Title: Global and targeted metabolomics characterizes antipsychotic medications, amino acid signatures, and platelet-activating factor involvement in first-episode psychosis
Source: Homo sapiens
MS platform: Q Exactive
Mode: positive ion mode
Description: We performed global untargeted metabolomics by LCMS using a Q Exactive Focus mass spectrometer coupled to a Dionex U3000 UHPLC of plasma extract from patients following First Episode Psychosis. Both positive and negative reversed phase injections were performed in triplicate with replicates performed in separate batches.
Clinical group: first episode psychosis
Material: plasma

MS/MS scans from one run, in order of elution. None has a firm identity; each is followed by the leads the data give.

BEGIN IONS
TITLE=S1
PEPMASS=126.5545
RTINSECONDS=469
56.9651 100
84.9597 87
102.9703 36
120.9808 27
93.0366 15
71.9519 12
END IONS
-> Likely inorganic or metal-containing ion.

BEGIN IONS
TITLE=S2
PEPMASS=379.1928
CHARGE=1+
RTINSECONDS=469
379.1936 100 C21H31O4S+ (precursor)
157.1012 64 C12H13+
91.0542 48 C7H7+
133.1015 43 C10H13+
281.2265 40 C21H29+ (loss of H2O4S)
81.0699 39 C6H9+
95.0856 37 C7H11+
79.0542 36 C6H7+
141.0700 29 C11H9+
115.0541 26 C9H7+
95.0489 26 C6H7O+
56.9650 14
55.0547 13 C4H7+
119.0856 13 C9H11+
128.0621 12 C10H8+•
161.1326 12 C12H17+
67.0544 11 C5H7+
105.0699 11 C8H9+
107.0854 11 C8H11+
145.1016 11 C11H13+
175.1483 10 C13H19+
159.1170 9 C12H15+
282.2298 9
93.0698 8 C7H9+
321.9713 7
65.0387 7 C5H5+
121.1017 6 C9H13+
149.1315 6 C11H17+
135.8979 6
98.0868 5
52.9213 5
53.0389 5 C4H5+
106.8696 5
95.0801 5
END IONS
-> Tentative composition C21H31O4S+.
Ranked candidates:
0.22 pregnenolone sulfate, CC(=O)C1CCC2C3CC=C4CC(OS(=O)(=O)O)CCC4(C)C3CCC12C as [M+H-H2O]+
0.05 C#CC1(OS(=O)(=O)O)CCC2C3CCC4CC=CCC4(C)C3CCC21C as [M+H]+ (in silico)
0.04 C#CC1CCC2C3CC=C4CC(OS(=O)(=O)O)CCC4(C)C3CCC12C as [M+H]+ (in silico)
0.69 something else

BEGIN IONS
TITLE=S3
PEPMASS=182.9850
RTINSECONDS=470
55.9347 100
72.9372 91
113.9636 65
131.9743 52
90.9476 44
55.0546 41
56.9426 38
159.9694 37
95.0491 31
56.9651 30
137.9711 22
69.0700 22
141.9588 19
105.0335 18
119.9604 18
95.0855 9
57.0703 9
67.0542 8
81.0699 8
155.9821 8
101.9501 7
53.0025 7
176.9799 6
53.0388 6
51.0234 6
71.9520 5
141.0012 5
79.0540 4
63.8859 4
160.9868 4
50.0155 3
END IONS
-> Likely inorganic or metal-containing ion.

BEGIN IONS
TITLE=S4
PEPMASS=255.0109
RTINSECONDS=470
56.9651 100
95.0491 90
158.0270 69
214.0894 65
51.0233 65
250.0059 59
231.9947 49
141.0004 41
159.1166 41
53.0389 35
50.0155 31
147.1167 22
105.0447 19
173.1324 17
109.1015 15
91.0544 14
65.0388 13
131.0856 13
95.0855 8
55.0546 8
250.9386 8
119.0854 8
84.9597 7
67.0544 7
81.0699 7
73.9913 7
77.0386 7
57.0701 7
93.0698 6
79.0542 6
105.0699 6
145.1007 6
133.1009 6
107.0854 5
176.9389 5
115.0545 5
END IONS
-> Small ions: 53.0389 C4H5+, 51.0233 C4H3+. Formula: undetermined. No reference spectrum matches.

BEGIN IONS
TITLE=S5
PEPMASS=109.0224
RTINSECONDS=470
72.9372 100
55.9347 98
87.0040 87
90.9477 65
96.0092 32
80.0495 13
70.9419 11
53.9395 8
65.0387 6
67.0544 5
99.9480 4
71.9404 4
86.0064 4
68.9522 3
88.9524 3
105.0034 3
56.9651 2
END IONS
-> Likely inorganic or metal-containing ion.

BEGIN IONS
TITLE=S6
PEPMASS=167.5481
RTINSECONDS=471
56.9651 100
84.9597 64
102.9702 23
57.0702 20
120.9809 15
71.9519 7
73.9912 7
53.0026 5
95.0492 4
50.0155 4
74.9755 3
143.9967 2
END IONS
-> Likely inorganic or metal-containing ion.

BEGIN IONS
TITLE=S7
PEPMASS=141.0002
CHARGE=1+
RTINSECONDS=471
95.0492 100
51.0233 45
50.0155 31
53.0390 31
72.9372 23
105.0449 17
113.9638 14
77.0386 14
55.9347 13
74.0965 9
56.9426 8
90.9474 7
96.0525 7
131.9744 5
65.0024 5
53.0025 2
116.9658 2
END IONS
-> Ion formula C6H5O2S+; adduct and structure open. Much of the strong signal is not assigned to this ion.

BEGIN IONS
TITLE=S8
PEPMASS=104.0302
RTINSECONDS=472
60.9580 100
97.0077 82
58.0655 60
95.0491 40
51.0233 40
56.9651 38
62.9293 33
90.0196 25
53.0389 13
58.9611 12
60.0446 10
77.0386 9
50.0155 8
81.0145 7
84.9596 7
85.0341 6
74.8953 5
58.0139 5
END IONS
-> Formula: undetermined. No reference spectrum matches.

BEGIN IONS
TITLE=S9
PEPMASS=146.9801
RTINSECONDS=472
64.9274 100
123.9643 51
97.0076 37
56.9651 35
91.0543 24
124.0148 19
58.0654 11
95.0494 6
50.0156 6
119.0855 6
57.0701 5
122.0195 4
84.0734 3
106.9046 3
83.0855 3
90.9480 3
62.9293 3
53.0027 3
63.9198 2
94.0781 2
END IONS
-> Likely inorganic or metal-containing ion.

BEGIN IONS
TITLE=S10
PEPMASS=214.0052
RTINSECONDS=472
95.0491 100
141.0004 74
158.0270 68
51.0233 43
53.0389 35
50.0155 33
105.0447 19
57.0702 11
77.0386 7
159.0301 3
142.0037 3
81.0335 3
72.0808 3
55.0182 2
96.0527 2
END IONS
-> Formula: undetermined. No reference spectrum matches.

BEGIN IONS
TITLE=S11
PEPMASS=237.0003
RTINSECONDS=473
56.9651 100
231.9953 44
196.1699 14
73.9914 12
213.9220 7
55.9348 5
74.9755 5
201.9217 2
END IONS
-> Likely calcium adduct ion: CaC8H9N2O2S+.

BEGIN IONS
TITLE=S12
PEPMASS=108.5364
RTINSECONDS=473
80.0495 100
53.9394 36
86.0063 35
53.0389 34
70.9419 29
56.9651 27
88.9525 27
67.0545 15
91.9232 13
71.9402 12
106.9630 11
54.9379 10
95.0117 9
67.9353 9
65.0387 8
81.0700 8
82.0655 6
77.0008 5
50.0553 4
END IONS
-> Formula: undetermined. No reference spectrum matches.

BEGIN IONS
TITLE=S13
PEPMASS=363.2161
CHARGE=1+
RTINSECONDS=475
363.2163 100 C21H31O5+ (precursor)
121.0648 34 C8H9O+
91.0542 22 C7H7+
95.0491 13 C6H7O+
97.0649 12 C6H9O+
115.0544 11 C9H7+
128.0620 10 C10H8+•
79.0542 10 C6H7+
53.0389 9 C4H5+
65.0387 8 C5H5+
109.0648 7 C7H9O+
141.0696 6 C11H9+
147.1168 6 C11H15+
143.0855 6 C11H11+
123.0803 6 C8H11O+
145.1011 6 C11H13+
105.0698 5 C8H9+
55.0545 5 C4H7+
67.0544 5 C5H7+
129.0697 5 C10H9+
81.0699 5 C6H9+
51.0233 5 C4H3+
119.0852 5 C9H11+
327.1943 4 C21H27O3+ (loss of 2 H2O)
157.1008 4 C12H13+
103.0542 4 C8H7+
267.1742 4 C19H23O+ (loss of C2H8O4)
159.1168 4 C12H15+
309.1849 4 C21H25O2+ (loss of 3 H2O)
105.0445 4
122.0681 4
183.1156 3
165.0698 3 C13H9+ (loss of C8H22O5)
131.0847 3 C10H11+
55.0182 2 C3H3O+
297.1841 2 C20H25O2+ (loss of CH6O3)
END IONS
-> [M+H]+ of C21H30O5; a weak lead is 18-hydroxycorticosterone, CC12CCC(=O)C=C1CCC1C2C(O)CC2(CO)C(C(=O)CO)CCC12 or something close to it. Class: Steroids and steroid derivatives.
Ranked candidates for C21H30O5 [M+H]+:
0.30 Hydrocortisone, CC12CCC(=O)C=C1CCC1C2C(O)CC2(C)C1CCC2(O)C(=O)CO
0.17 18-hydroxycorticosterone, CC12CCC(=O)C=C1CCC1C2C(O)CC2(CO)C(C(=O)CO)CCC12
0.06 CC12CCC(=O)C=C1CCC1C2C(O)CC23COC(O)(CO)C2CCC13
0.05 CC12CCC(=O)C=C1CCC1C2C(O)CC2(C)C1CCC21OC1(O)CO
0.04 CC(=O)C1C(O)C(O)C2C3CCC4=CC(=O)CCC4(C)C3C(O)CC12C
0.38 something else

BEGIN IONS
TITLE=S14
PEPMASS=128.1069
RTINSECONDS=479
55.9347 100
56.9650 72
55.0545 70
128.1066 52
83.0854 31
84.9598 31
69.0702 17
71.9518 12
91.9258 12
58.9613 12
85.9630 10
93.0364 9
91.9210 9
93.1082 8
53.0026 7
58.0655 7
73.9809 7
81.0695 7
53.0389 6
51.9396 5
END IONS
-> Ion formula C7H14NO+; adduct and structure open. Much of the strong signal is not assigned to this ion.

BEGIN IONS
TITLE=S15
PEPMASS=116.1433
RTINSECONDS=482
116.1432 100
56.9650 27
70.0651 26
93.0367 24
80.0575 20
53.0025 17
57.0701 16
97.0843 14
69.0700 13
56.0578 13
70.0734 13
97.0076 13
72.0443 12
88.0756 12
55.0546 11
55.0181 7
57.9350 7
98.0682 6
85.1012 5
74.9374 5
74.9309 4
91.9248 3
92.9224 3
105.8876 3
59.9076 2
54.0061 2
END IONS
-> Losses from the precursor: CH5N to 85.1012, C3H9N to 57.0701. Small ions: 85.1012 C6H13+, 57.0701 C4H9+. Formula: undetermined. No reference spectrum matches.

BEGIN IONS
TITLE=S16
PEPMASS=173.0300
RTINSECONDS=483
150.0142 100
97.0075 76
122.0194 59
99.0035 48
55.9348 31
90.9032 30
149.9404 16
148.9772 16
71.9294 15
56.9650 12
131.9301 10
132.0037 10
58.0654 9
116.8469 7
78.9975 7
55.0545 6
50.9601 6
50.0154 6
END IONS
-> Formula: undetermined. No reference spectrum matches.
